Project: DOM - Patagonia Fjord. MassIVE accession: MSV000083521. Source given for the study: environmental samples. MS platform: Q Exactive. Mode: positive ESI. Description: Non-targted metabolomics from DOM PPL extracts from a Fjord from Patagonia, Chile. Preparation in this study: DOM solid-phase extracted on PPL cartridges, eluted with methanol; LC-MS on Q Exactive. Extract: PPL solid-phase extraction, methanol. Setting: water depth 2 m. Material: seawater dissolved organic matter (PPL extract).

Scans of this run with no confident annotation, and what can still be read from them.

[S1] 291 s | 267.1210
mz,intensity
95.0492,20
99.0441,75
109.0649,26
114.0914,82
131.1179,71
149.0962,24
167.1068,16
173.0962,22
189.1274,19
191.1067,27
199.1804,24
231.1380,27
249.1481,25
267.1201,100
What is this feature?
C12H20NaO5+; most likely C12H20O5 as [M+Na]+. No structure assigned. This scan alone may not settle the call.
Peak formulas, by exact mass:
- 95.0492 = C6H7O+ (C6H13NaO4 lost)
- 99.0441 = C5H7O2+ (C7H13NaO3 lost)
- 109.0649 = C7H9O+ (C5H11NaO4 lost)
- 149.0962 = C10H13O+ (C2H7NaO4 lost)
- 167.1068 = C10H15O2+ (C2H5NaO3 lost)
- 173.0962 = C12H13O+ (H7NaO4 lost)
- 191.1067 = C12H15O2+ (H5NaO3 lost)
- 267.1201 = C12H20NaO5+ (precursor)

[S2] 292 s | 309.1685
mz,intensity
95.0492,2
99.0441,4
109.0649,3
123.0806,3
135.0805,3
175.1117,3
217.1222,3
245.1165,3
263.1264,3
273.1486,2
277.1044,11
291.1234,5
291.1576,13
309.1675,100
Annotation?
Mass differences fit H2O to 291.1576, C2H6O to 263.1264. By mass alone: 135.0805 C9H11O+, 109.0649 C7H9O+, 99.0441 C5H7O2+, 95.0492 C6H7O+.

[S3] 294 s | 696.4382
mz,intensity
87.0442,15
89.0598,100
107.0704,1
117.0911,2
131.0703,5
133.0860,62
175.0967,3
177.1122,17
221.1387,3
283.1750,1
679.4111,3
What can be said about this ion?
Likely HO-PEG15-OH, OCCOCCOCCOCCOCCOCCOCCOCCOCCOCCOCCOCCOCCOCCOCCO (C30H62O16, [M+NH4]+). Likely class: Organooxygen compounds.
Peak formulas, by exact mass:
- 87.0442 = C4H7O2+
- 89.0598 = C4H9O2+ from *CCOCCO
- 131.0703 = C6H11O3+
- 177.1122 = C8H17O4+ from *CCOCCOCCOCCO
Structure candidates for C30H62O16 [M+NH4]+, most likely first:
- 0.89 HO-PEG15-OH, OCCOCCOCCOCCOCCOCCOCCOCCOCCOCCOCCOCCOCCOCCOCCO
- 0.11 something else

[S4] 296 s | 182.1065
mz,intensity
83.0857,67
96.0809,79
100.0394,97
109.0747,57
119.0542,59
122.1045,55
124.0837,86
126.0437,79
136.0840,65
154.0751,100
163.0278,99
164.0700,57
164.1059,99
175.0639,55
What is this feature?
Mass differences fit C2H4 to 154.0751, C4H8 to 126.0437.

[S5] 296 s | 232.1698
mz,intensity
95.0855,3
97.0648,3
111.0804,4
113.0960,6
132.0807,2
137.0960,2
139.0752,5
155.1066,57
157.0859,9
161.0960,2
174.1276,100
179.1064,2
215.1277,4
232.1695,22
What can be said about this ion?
C15H22NO+; most likely C15H21NO as [M+H]+. No structure assigned.
Peak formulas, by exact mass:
- 113.0960 = C7H13O+ (C8H9N lost)
- 174.1276 = C12H16N+ (C3H6O lost)
- 232.1695 = C15H22NO+ (precursor)

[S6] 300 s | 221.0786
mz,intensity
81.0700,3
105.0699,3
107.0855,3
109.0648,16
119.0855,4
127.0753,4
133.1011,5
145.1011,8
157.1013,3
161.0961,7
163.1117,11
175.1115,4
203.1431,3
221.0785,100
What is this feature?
C10H14NaO4+; most likely C10H14O4 as [M+Na]+. No structure assigned. This scan alone may not settle the call.
Peak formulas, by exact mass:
- 81.0700 = C6H9+ (C4H5NaO4 lost)
- 105.0699 = C8H9+ (C2H5NaO4 lost)
- 107.0855 = C8H11+ (C2H3NaO4 lost)
- 109.0648 = C7H9O+ (C3H5NaO3 lost)
- 119.0855 = C9H11+ (CH3NaO4 lost)
- 127.0753 = C7H11O2+ (C3H3NaO2 lost)
- 221.0785 = C10H14NaO4+ (precursor)

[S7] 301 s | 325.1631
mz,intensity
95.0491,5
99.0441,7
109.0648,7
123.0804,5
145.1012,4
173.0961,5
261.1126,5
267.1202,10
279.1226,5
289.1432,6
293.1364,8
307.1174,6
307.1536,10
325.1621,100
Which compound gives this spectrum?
Best ion formula, uncertain: C15H26NaO6+. Another ion of the same compound would help confirm this.
Peak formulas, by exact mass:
- 95.0491 = C6H7O+
- 99.0441 = C5H7O2+
- 109.0648 = C7H9O+
- 145.1012 = C11H13+ (C4H13NaO6 lost)
- 173.0961 = C12H13O+ (C3H13NaO5 lost)
- 267.1202 = C12H20NaO5+ (C3H6O lost)
- 293.1364 = C14H22NaO5+ (CH4O lost)
- 325.1621 = C15H26NaO6+ (precursor)

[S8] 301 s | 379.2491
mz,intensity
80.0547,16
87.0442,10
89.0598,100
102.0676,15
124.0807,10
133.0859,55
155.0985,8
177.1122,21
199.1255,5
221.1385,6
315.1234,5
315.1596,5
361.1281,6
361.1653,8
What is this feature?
Best ion formula, uncertain: C22H35O5+.
Peak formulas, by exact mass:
- 87.0442 = C4H7O2+

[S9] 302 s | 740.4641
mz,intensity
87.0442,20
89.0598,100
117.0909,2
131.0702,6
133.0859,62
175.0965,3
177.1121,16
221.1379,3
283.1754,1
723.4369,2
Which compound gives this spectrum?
Likely HO-PEG16-OH, OCCOCCOCCOCCOCCOCCOCCOCCOCCOCCOCCOCCOCCOCCOCCOCCO (C32H66O17, [M+NH4]+).
Peak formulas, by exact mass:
- 87.0442 = C4H7O2+
- 89.0598 = C4H9O2+ from *CCOCCO
- 131.0702 = C6H11O3+
- 177.1121 = C8H17O4+ from *CCOCCOCCOCCO
Structure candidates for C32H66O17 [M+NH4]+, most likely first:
- 0.84 HO-PEG16-OH, OCCOCCOCCOCCOCCOCCOCCOCCOCCOCCOCCOCCOCCOCCOCCOCCO
- 0.16 something else

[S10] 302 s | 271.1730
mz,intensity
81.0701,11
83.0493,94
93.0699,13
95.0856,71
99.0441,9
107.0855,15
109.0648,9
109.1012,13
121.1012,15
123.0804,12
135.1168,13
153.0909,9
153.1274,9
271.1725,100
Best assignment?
Candidate ion formulas, none certain: C15H27O2S+ (93% of fragment height). Under C15H27O2S+: main product ions: 153.1274 C10H17O+, 153.0909 C9H13O2+, 135.1168 C10H15+, 109.1012 C8H13+, 109.0648 C7H9O+, 107.0855 C8H11+, 99.0441 C5H7O2+, 95.0856 C7H11+, 93.0699 C7H9+, 83.0493 C5H7O+, 81.0701 C6H9+.

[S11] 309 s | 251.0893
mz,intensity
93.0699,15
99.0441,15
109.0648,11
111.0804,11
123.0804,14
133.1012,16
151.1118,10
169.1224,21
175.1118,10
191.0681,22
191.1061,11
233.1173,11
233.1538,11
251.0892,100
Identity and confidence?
C11H16NaO5+; most likely C11H16O5 as [M+Na]+. No structure assigned.
Peak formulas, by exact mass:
- 93.0699 = C7H9+ (C4H7NaO5 lost)
- 99.0441 = C5H7O2+ (C6H9NaO3 lost)
- 109.0648 = C7H9O+ (C4H7NaO4 lost)
- 111.0804 = C7H11O+ (C4H5NaO4 lost)
- 191.0681 = C9H12NaO3+ (C2H4O2 lost)
- 251.0892 = C11H16NaO5+ (precursor)

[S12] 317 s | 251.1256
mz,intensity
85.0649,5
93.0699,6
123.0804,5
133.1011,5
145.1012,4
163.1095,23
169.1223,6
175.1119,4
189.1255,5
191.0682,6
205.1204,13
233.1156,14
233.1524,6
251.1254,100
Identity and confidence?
C12H20NaO4+; most likely C12H20O4 as [M+Na]+. No structure assigned.
Peak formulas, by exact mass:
- 85.0649 = C5H9O+ (C7H11NaO3 lost)
- 93.0699 = C7H9+ (C5H11NaO4 lost)
- 145.1012 = C11H13+ (CH7NaO4 lost)
- 163.1095 = C9H16NaO+ (C3H4O3 lost)
- 169.1223 = C10H17O2+ (C2H3NaO2 lost)
- 175.1119 = C12H15O+ (H5NaO3 lost)
- 189.1255 = C11H18NaO+ (CH2O3 lost)
- 191.0682 = C9H12NaO3+ (C3H8O lost)
- 205.1204 = C11H18NaO2+ (CH2O2 lost)
- 233.1156 = C12H18NaO3+ (H2O lost)
- 251.1254 = C12H20NaO4+ (precursor)

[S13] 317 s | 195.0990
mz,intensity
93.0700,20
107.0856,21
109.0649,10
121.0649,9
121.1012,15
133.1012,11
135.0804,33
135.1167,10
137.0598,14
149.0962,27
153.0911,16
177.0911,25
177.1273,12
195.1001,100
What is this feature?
Best ion formula, uncertain: C9H16NaO3+.
Peak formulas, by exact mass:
- 93.0700 = C7H9+ (C2H7NaO3 lost)
- 107.0856 = C8H11+ (CH5NaO3 lost)
- 109.0649 = C7H9O+ (C2H7NaO2 lost)
- 121.0649 = C8H9O+ (CH7NaO2 lost)
- 135.0804 = C9H11O+ (H5NaO2 lost)
- 153.0911 = C9H13O2+ (H3NaO lost)
- 195.1001 = C9H16NaO3+ (precursor)

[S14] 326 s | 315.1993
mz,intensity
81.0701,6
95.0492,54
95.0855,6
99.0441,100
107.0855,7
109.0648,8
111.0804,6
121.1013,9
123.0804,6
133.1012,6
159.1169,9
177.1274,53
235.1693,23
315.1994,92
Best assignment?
Candidate ion formulas, none certain: C17H31O3S+ (100% of fragment height). Under C17H31O3S+: fragments: 235.1693 C15H23O2+, 177.1274 C12H17O+, 159.1169 C12H15+, 111.0804 C7H11O+, 109.0648 C7H9O+, 107.0855 C8H11+, 99.0441 C5H7O2+, 95.0855 C7H11+, 95.0492 C6H7O+, 81.0701 C6H9+.

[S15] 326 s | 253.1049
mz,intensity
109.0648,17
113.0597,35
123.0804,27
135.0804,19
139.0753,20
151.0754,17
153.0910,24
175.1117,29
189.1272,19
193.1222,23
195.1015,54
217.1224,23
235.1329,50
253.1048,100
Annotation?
Best ion formula, uncertain: C11H18NaO5+. The call may need more than this one scan.
Peak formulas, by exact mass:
- 109.0648 = C7H9O+ (C4H9NaO4 lost)
- 113.0597 = C6H9O2+ (C5H9NaO3 lost)
- 135.0804 = C9H11O+ (C2H7NaO4 lost)
- 139.0753 = C8H11O2+ (C3H7NaO3 lost)
- 151.0754 = C9H11O2+ (C2H7NaO3 lost)
- 153.0910 = C9H13O2+ (C2H5NaO3 lost)
- 195.1015 = C11H15O3+ (H3NaO2 lost)
- 253.1048 = C11H18NaO5+ (precursor)

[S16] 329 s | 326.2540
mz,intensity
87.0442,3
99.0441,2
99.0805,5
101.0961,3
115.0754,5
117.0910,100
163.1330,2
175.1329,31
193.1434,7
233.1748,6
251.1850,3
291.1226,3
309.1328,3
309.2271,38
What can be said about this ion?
Tentatively PPG (5), CC(O)COC(C)COC(C)COC(C)COC(C)CO or a related isomer (C15H32O6, [M+NH4]+). Likely class: Organooxygen compounds.
Peak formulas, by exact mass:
- 99.0805 = C6H11O+
- 115.0754 = C6H11O2+
- 117.0910 = C6H13O2+
- 175.1329 = C9H19O3+ (C6H17NO3 lost)
- 193.1434 = C9H21O4+ (C6H15NO2 lost)
- 233.1748 = C12H25O4+ (C3H11NO2 lost)
- 309.2271 = C15H33O6+ (NH3 lost)
Structure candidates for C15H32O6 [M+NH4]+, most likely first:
- 0.33 PPG (5), CC(O)COC(C)COC(C)COC(C)COC(C)CO
- 0.22 OCCCOCCCOCCCOCCCOCCCO
- 0.06 CC(O)COCC(C)OCC(C)OCC(C)OCC(C)O (in silico)
- 0.04 CC(O)COC(C)COCC(C)OCC(C)OCC(C)O
- 0.03 CC(O)COCC(C)OC(C)COCC(C)OC(C)CO
- 0.32 something else

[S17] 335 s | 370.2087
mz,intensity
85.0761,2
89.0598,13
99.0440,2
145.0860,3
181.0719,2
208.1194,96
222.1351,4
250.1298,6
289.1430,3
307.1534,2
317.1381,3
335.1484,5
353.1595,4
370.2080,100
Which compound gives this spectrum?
By mass alone: 89.0598 C4H9O2+.

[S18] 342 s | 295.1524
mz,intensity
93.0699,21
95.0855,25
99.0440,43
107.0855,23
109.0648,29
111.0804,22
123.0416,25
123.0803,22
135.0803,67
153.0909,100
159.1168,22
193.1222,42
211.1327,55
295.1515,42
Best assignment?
Best ion formula, uncertain: C14H24NaO5+. This scan alone may not settle the call.
Peak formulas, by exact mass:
- 93.0699 = C7H9+
- 95.0855 = C7H11+
- 99.0440 = C5H7O2+ (C9H17NaO3 lost)
- 107.0855 = C8H11+ (C6H13NaO5 lost)
- 109.0648 = C7H9O+ (C7H15NaO4 lost)
- 111.0804 = C7H11O+ (C7H13NaO4 lost)
- 123.0416 = C5H8NaO2+ (C9H16O3 lost)
- 135.0803 = C9H11O+ (C5H13NaO4 lost)
- 153.0909 = C9H13O2+ (C5H11NaO3 lost)
- 159.1168 = C12H15+ (C2H9NaO5 lost)
- 193.1222 = C12H17O2+ (C2H7NaO3 lost)
- 211.1327 = C12H19O3+ (C2H5NaO2 lost)
- 295.1515 = C14H24NaO5+ (precursor)

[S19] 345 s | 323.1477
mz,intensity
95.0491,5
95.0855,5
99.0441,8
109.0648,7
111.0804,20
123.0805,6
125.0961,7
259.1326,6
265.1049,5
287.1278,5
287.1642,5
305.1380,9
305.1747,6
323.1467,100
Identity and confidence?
Best ion formula, uncertain: C15H24NaO6+. Another ion of the same compound would help confirm this.
Peak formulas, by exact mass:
- 95.0491 = C6H7O+
- 95.0855 = C7H11+
- 99.0441 = C5H7O2+
- 109.0648 = C7H9O+
- 111.0804 = C7H11O+
- 125.0961 = C8H13O+ (C7H11NaO5 lost)
- 265.1049 = C12H18NaO5+ (C3H6O lost)
- 323.1467 = C15H24NaO6+ (precursor)

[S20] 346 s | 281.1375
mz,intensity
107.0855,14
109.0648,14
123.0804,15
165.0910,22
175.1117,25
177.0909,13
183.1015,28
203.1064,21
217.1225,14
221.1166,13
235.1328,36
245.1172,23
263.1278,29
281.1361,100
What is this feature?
Mass differences fit H2O to 263.1278, 2 H2O to 245.1172, CH2O2 to 235.1328, C2H4O2 to 221.1166. By mass alone: 165.0910 C10H13O2+, 109.0648 C7H9O+, 107.0855 C8H11+.

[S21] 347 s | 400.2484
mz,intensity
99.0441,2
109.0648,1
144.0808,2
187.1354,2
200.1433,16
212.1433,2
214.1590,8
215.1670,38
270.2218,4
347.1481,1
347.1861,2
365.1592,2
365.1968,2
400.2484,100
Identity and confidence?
Best ion formula, uncertain: C24H34NO4+.
Peak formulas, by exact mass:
- 99.0441 = C5H7O2+
- 144.0808 = C10H10N+
- 200.1433 = C14H18N+
- 212.1433 = C15H18N+ (C9H16O4 lost)
- 214.1590 = C15H20N+ (C9H14O4 lost)
- 215.1670 = C15H21N+•
- 270.2218 = C19H28N+ (C5H6O4 lost)
- 400.2484 = C24H34NO4+ (precursor)

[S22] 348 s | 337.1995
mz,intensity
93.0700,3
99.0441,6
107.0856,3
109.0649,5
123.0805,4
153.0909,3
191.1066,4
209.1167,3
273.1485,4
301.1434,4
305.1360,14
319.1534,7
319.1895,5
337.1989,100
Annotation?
Mass differences fit H2O to 319.1895. By mass alone: 153.0909 C9H13O2+, 109.0649 C7H9O+, 107.0856 C8H11+, 99.0441 C5H7O2+, 93.0700 C7H9+.

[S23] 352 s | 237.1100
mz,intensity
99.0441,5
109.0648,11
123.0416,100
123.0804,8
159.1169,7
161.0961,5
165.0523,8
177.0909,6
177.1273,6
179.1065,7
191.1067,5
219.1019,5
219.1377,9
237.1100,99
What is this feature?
C11H18NaO4+; most likely C11H18O4 as [M+Na]+. No structure assigned.
Peak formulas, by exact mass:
- 99.0441 = C5H7O2+ (C6H11NaO2 lost)
- 109.0648 = C7H9O+ (C4H9NaO3 lost)
- 123.0416 = C5H8NaO2+ (C6H10O2 lost)
- 161.0961 = C11H13O+ (H5NaO3 lost)
- 165.0523 = C7H10NaO3+ (C4H8O lost)
- 177.0909 = C11H13O2+ (H5NaO2 lost)
- 179.1065 = C11H15O2+ (H3NaO2 lost)
- 237.1100 = C11H18NaO4+ (precursor)

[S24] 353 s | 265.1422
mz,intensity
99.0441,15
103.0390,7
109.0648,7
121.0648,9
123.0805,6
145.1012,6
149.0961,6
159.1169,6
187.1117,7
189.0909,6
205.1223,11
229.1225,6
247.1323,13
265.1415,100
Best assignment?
Mass differences fit H2O to 247.1323. By mass alone: 159.1169 C12H15+, 149.0961 C10H13O+, 145.1012 C11H13+, 121.0648 C8H9O+, 109.0648 C7H9O+, 103.0390 C4H7O3+, 99.0441 C5H7O2+.

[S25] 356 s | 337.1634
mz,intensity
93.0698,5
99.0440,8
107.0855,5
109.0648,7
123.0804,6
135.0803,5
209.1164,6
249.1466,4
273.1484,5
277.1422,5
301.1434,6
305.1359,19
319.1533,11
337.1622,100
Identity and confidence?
C16H26NaO6+; most likely C16H26O6 as [M+Na]+. No structure assigned. This scan alone may not settle the call.
Peak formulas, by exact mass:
- 93.0698 = C7H9+
- 99.0440 = C5H7O2+
- 107.0855 = C8H11+
- 109.0648 = C7H9O+
- 135.0803 = C9H11O+
- 209.1164 = C12H17O3+ (C4H9NaO3 lost)
- 249.1466 = C13H22NaO3+ (C3H4O3 lost)
- 305.1359 = C15H22NaO5+ (CH4O lost)
- 337.1622 = C16H26NaO6+ (precursor)

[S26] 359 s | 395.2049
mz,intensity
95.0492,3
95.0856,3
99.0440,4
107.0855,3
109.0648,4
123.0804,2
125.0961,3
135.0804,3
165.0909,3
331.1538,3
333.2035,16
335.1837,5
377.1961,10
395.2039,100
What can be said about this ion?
Best ion formula, uncertain: C19H32NaO7+. The call may need more than this one scan.
Peak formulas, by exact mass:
- 95.0492 = C6H7O+
- 95.0856 = C7H11+
- 99.0440 = C5H7O2+
- 107.0855 = C8H11+
- 109.0648 = C7H9O+
- 125.0961 = C8H13O+
- 135.0804 = C9H11O+
- 165.0909 = C10H13O2+
- 333.2035 = C18H30NaO4+ (CH2O3 lost)
- 335.1837 = C17H28NaO5+ (C2H4O2 lost)
- 395.2039 = C19H32NaO7+ (precursor)

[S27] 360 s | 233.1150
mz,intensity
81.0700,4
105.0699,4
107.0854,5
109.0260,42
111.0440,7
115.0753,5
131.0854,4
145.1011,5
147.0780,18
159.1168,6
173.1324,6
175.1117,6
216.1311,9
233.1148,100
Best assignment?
C12H18NaO3+; most likely C12H18O3 as [M+Na]+. No structure assigned.
Peak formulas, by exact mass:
- 81.0700 = C6H9+ (C6H9NaO3 lost)
- 105.0699 = C8H9+ (C4H9NaO3 lost)
- 107.0854 = C8H11+ (C4H7NaO3 lost)
- 109.0260 = C4H6NaO2+ (C8H12O lost)
- 111.0440 = C6H7O2+ (C6H11NaO lost)
- 115.0753 = C6H11O2+ (C6H7NaO lost)
- 131.0854 = C10H11+ (C2H7NaO3 lost)
- 145.1011 = C11H13+ (CH5NaO3 lost)
- 147.0780 = C8H12NaO+ (C4H6O2 lost)
- 159.1168 = C12H15+ (H3NaO3 lost)
- 175.1117 = C12H15O+ (H3NaO2 lost)
- 233.1148 = C12H18NaO3+ (precursor)

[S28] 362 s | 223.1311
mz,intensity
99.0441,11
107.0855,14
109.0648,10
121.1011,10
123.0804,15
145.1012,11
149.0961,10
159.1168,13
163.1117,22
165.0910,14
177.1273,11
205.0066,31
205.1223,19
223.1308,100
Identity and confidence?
By mass alone: 165.0910 C10H13O2+, 163.1117 C11H15O+, 159.1168 C12H15+, 149.0961 C10H13O+, 145.1012 C11H13+, 109.0648 C7H9O+, 107.0855 C8H11+, 99.0441 C5H7O2+.

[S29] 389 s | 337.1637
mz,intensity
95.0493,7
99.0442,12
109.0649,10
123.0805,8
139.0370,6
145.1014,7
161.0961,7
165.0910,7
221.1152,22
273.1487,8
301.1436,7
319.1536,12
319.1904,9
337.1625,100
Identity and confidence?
Mass differences fit H2O to 319.1536. By mass alone: 165.0910 C10H13O2+, 145.1014 C11H13+, 109.0649 C7H9O+, 99.0442 C5H7O2+, 95.0493 C6H7O+.
